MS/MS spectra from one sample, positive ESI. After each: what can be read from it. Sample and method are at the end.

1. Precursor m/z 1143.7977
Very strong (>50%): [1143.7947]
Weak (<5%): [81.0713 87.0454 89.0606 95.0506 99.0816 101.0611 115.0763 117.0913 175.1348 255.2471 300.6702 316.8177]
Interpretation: Tentative composition C57H116NaO20+. This ion alone may not settle the call. It comes off at 343 s.

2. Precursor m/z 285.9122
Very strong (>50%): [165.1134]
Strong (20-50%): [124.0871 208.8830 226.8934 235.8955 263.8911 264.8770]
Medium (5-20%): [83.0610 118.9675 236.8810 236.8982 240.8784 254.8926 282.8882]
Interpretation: Likely inorganic or metal-containing ion. It comes off at 469 s.

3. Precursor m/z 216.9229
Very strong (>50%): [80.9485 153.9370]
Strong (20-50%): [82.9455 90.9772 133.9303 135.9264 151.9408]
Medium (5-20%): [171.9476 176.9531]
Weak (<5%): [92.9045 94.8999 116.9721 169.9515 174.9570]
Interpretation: Likely inorganic or metal-containing ion. It comes off at 467 s.

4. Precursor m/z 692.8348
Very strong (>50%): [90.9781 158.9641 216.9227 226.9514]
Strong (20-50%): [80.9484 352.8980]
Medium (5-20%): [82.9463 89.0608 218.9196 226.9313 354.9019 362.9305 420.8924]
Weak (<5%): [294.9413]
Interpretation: Likely inorganic or metal-containing ion. It comes off at 467 s.

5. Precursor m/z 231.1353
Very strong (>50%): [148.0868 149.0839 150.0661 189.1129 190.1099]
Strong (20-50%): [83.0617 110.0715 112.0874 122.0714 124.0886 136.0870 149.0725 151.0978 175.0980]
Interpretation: Ion formula C11H15N6+; adduct and structure open. This ion alone may not settle the call. It comes off at 436 s.

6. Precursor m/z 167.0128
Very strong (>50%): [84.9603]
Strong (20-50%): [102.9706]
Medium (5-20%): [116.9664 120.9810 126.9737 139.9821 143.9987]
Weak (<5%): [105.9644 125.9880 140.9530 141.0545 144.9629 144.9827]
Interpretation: Likely inorganic or metal-containing ion. It comes off at 540 s.

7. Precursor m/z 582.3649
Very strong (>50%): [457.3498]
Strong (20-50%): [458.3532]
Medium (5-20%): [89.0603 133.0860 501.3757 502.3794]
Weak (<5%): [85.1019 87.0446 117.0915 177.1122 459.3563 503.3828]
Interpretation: Fragments with one fitting formula: 89.0603 C4H9O2+. It comes off at 363 s.

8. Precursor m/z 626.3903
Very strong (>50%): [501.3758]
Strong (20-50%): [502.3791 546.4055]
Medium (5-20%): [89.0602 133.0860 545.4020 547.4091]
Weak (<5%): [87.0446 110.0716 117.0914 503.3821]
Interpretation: Fragments with one fitting formula: 89.0602 C4H9O2+. It comes off at 364 s.

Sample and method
Source given for the study: environmental samples
Instrument: Q Exactive
Preparation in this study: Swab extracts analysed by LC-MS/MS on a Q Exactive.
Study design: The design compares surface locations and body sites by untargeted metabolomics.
Sample metadata: area: passenger; material: car surface swab
Project: MS Human habitat Group 3
